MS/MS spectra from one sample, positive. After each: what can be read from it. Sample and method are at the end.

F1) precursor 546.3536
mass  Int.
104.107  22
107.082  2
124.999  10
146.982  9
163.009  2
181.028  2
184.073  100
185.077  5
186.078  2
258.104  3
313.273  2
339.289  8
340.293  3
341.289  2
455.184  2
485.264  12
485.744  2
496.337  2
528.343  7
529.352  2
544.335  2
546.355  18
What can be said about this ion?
Likely the lipid LPC 20:3 (C28H52NO7P, [M+H]+). Elutes at 525 s.
Fragment ions: m/z 546.355 C28H53NO7P+ (precursor); m/z 528.343 C28H51NO6P+ (H2O lost); m/z 339.289 C21H39O3+; m/z 184.073 C5H15NO4P+; m/z 124.999 C2H6O4P+; m/z 104.107 C5H14NO+

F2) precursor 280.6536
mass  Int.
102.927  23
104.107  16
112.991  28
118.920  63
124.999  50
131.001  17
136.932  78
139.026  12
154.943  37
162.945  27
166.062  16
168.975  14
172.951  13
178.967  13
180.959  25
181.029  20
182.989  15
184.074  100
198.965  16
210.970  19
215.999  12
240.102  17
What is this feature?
Reads as inorganic or metal-containing ion. Elutes at 527 s.

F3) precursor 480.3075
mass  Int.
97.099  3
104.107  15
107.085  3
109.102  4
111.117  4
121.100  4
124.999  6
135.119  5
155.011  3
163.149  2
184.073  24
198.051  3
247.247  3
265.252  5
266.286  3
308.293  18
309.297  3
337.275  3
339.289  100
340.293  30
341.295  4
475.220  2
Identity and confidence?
Composition C23H47NO7P+; not identified further. Likely class: Glycerophospholipids. A better scan would help confirm this. Elutes at 529 s.
Fragment ions: m/z 339.289 C21H39O3+; m/z 308.293 C20H38NO+; m/z 265.252 C18H33O+; m/z 184.073 C5H15NO4P+; m/z 124.999 C2H6O4P+; m/z 104.107 C5H14NO+

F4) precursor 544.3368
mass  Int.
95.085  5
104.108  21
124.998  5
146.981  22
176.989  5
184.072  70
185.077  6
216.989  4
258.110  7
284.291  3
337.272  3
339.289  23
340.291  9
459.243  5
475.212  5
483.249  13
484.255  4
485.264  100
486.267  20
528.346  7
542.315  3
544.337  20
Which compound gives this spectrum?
C26H52NNaO7P+; most likely C26H52NO7P as [M+Na]+. No structure assigned. Elutes at 531 s.
Fragment ions: m/z 544.337 C26H52NNaO7P+ (precursor); m/z 485.264 C23H43NaO7P+ (C3H9N lost); m/z 146.981 C2H5NaO4P+; m/z 104.108 C5H14NO+; m/z 95.085 C7H11+

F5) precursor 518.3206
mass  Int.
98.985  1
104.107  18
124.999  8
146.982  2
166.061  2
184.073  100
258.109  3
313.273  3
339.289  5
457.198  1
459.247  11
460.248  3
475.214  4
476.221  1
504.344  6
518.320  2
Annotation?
Composition C24H50NNaO7P+; not identified further. Elutes at 535 s.
Fragment ions: m/z 518.320 C24H50NNaO7P+ (precursor); m/z 459.247 C21H41NaO7P+ (C3H9N lost); m/z 104.107 C5H14NO+

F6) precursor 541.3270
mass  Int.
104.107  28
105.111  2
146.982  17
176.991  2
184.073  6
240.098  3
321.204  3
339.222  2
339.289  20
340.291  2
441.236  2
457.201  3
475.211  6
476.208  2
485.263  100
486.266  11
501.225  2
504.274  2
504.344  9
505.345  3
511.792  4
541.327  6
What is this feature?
Tentative composition C24H50N2O9P+. Another ion of the same compound would help confirm this. Elutes at 535 s.
Fragment ions: m/z 541.327 C24H50N2O9P+ (precursor); m/z 485.263 C20H42N2O9P+ (C4H8 lost); m/z 184.073 C5H15NO4P+; m/z 104.107 C5H14NO+

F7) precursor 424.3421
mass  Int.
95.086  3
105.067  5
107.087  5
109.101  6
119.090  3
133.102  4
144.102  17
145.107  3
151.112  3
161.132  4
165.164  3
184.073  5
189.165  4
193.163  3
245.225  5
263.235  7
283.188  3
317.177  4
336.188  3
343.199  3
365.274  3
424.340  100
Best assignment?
Tentative composition C25H46NO4+. Elutes at 536 s.
Fragment ions: m/z 424.340 C25H46NO4+ (precursor); m/z 283.188 C16H27O4+; m/z 263.235 C18H31O+; m/z 245.225 C18H29+; m/z 189.165 C14H21+; m/z 165.164 C12H21+; m/z 161.132 C12H17+; m/z 151.112 C10H15O+; m/z 144.102 C7H14NO2+; m/z 133.102 C10H13+; m/z 109.101 C8H13+; m/z 95.086 C7H11+

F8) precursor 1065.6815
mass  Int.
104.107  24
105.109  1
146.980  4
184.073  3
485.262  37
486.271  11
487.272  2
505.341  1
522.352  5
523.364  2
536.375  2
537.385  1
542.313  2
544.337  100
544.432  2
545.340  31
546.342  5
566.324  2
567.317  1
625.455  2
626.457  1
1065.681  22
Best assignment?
Composition C52H104N2NaO14P2+; not identified further. Some main peaks are unassigned, so the spectrum may be mixed. Elutes at 536 s.

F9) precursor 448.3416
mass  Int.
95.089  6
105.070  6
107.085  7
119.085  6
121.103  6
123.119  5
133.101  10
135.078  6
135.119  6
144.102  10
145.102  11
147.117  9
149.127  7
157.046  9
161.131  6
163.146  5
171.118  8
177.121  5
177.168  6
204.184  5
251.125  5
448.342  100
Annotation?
Tentative composition C27H46NO4+. Elutes at 539 s.

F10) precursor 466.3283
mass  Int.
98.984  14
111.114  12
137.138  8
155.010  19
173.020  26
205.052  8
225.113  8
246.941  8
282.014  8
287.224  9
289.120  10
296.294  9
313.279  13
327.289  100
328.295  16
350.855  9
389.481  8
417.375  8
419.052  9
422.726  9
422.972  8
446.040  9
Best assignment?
Tentative composition C23H49NO6P+. Elutes at 539 s.
Fragment ions: m/z 327.289 C20H39O3+; m/z 296.294 C19H38NO+; m/z 173.020 C3H10O6P+; m/z 155.010 C3H8O5P+; m/z 98.984 H4O4P+

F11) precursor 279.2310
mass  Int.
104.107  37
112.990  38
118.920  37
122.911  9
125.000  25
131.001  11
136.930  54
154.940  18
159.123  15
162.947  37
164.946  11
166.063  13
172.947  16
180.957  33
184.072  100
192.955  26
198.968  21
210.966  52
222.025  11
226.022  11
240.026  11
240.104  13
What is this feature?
Small ions: 104.107 C5H14NO+. Possible markers: 104.107 (choline). Formula: undetermined. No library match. Elutes at 541 s.

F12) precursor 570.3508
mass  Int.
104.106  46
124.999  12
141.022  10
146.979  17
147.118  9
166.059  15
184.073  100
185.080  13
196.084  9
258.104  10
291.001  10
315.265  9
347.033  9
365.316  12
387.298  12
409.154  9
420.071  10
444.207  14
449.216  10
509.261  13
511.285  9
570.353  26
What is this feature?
C30H53NO7P+; most likely C30H52NO7P as [M+H]+. No structure assigned. Likely class: Glycerophospholipids. Elutes at 541 s.
Fragment ions: m/z 570.353 C30H53NO7P+ (precursor); m/z 511.285 C27H44O7P+ (C3H9N lost); m/z 365.316 C20H46O3P+; m/z 185.080 C9H13O4+; m/z 184.073 C5H15NO4P+; m/z 147.118 C11H15+; m/z 124.999 C2H6O4P+; m/z 104.106 C5H14NO+

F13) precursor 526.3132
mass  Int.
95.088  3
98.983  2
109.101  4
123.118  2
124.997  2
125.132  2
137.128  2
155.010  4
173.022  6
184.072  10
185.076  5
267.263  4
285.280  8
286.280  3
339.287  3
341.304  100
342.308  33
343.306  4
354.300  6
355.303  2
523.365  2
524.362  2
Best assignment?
Tentatively the lipid LPS 18:0 (C24H48NO9P, [M+H]+). Elutes at 552 s.
Fragment ions: m/z 354.300 C21H40NO3+; m/z 341.304 C21H41O3+; m/z 285.280 C18H37O2+; m/z 184.072 C5H15NO4P+; m/z 109.101 C8H13+

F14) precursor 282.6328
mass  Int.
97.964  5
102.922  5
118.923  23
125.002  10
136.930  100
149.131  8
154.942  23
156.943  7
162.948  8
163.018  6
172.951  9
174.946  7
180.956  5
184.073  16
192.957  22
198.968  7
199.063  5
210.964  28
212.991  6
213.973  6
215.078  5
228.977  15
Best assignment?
Reads as inorganic or metal-containing ion. Elutes at 555 s.

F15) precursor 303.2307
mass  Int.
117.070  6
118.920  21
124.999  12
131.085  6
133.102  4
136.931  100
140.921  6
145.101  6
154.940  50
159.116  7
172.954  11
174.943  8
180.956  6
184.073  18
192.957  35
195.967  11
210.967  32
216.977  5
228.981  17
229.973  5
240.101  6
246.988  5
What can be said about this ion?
Composition C20H31O2+; not identified further. A better scan would help confirm this. Some main peaks are unassigned, so the spectrum may be mixed. Elutes at 556 s.

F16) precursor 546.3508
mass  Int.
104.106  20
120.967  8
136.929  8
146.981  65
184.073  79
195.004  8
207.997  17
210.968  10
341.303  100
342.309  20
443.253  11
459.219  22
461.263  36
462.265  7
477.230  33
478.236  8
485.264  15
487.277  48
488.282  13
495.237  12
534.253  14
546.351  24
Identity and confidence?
Likely the lipid PC O-18:0 (C26H54NO7P, [M+Na]+). A better scan would help confirm this. Elutes at 558 s.
Fragment ions: m/z 546.351 C26H54NNaO7P+ (precursor); m/z 487.277 C23H45NaO7P+ (C3H9N lost); m/z 461.263 C21H43NaO7P+ (C5H11N lost); m/z 443.253 C21H41NaO6P+; m/z 341.303 C21H41O3+; m/z 207.997 C3H8NNaO6P+; m/z 146.981 C2H5NaO4P+; m/z 104.106 C5H14NO+

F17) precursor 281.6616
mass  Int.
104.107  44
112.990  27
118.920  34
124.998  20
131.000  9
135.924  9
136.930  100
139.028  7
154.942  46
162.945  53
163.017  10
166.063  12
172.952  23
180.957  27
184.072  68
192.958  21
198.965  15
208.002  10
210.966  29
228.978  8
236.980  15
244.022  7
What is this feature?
Reads as inorganic or metal-containing ion. Elutes at 566 s.

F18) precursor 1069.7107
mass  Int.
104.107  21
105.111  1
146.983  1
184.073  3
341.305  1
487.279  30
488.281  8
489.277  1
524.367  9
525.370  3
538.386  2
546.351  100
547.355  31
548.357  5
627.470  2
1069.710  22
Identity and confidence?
Composition C52H108N2NaO14P2+; not identified further. Some main peaks are unassigned, so the spectrum may be mixed. Elutes at 566 s.

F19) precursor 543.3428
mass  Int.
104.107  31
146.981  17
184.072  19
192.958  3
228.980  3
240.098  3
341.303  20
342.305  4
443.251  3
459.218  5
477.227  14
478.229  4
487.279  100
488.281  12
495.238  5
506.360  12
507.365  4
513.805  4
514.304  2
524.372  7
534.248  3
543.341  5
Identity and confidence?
Likely the lipid LPS 18:0 (C24H48NO9P, [M+NH4]+). Another ion of the same compound would help confirm this. Elutes at 566 s.
Fragment ions: m/z 543.341 C24H52N2O9P+ (precursor); m/z 487.279 C20H44N2O9P+ (C4H8 lost); m/z 341.303 C21H41O3+; m/z 184.072 C5H15NO4P+; m/z 104.107 C5H14NO+

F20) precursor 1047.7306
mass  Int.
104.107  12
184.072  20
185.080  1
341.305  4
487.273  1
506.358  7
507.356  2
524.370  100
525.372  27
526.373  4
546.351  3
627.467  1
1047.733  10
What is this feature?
Composition C52H109N2O14P2+; not identified further. Some main peaks are unassigned, so the spectrum may be mixed. Elutes at 567 s.

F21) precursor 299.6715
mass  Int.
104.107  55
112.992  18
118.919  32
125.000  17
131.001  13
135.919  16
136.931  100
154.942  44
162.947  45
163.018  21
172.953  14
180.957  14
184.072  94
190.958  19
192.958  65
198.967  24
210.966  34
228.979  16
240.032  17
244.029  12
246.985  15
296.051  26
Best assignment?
Reads as inorganic or metal-containing ion. Elutes at 568 s.

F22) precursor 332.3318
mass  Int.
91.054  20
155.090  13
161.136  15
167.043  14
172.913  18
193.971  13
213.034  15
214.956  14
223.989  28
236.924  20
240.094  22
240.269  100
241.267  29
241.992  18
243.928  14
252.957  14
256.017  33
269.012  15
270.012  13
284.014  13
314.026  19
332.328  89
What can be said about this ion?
[M]+ of C23H42N; a weak lead is Benzyl-dimethyl-tetradecylammonium, CCCCCCCCCCCCCC[N+](C)(C)Cc1ccccc1 or something close to it. Some main peaks are unassigned, so the spectrum may be mixed. Elutes at 571 s.

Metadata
Species: Mus musculus
MS platform: maXis
Preparation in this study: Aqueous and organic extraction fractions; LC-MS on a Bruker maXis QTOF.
This injection: extract: aqueous
Study: Mouse dataset
